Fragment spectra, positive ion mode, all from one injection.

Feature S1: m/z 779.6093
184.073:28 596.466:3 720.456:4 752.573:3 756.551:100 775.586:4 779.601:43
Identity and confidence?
Best ion formula, uncertain: C45H84N2O6P+. Observed at 6.1 min.

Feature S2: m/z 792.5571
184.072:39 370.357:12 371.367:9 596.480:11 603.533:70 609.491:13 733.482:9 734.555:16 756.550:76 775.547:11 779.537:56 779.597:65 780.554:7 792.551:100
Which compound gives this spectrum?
Best ion formula, uncertain: C45H79NO8P+. This scan alone may not settle the call. Observed at 6.1 min.

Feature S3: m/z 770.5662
184.073:30[C5H15NO4P+] 732.552:11[C40H79NO8P+ (loss of C3H2)] 770.569:100[C43H81NO8P+ precursor]
Which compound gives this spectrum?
Likely formula C43H80NO8P ([M+H]+, ion C43H81NO8P+). Observed at 6.2 min.

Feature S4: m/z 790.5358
184.073:100[C5H15NO4P+] 550.329:3 649.519:76[C43H69O4+] 784.583:12 788.038:3
Best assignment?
Best ion formula, uncertain: C45H77NO8P+. Likely class: Glycerophospholipids. Observed at 6.5 min.

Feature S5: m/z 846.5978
184.072:19[C5H15NO4P+] 758.569:4 759.571:1 786.474:2 787.458:3 808.583:8[C46H83NO8P+ (loss of C3H2)] 816.589:46[C48H83NO7P+ (loss of CH2O)] 846.599:100[C49H85NO8P+ precursor]
Identity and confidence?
Best ion formula, uncertain: C49H85NO8P+. Observed at 6.6 min.

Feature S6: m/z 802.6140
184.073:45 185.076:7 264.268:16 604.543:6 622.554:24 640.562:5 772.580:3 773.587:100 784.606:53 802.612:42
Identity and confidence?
Mass differences fit H2O to 784.606, C6H12O6 to 622.554. Observed at 6.7 min.

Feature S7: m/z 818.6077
184.073:20[C5H15NO4P+] 760.584:18 815.984:1 818.605:100[C48H85NO7P+ precursor]
Best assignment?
Likely formula C48H84NO7P ([M+H]+, ion C48H85NO7P+). This scan alone may not settle the call. Observed at 6.7 min.

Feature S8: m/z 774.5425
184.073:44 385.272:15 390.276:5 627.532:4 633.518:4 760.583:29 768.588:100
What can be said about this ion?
The ion is C45H77NO7P+. Some main peaks are unassigned, so the spectrum may be mixed. Observed at 6.8 min.

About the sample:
Species: Mus musculus
Treatment: maternal control diet, no BPA
Material: plasma
Time: 10 months
Data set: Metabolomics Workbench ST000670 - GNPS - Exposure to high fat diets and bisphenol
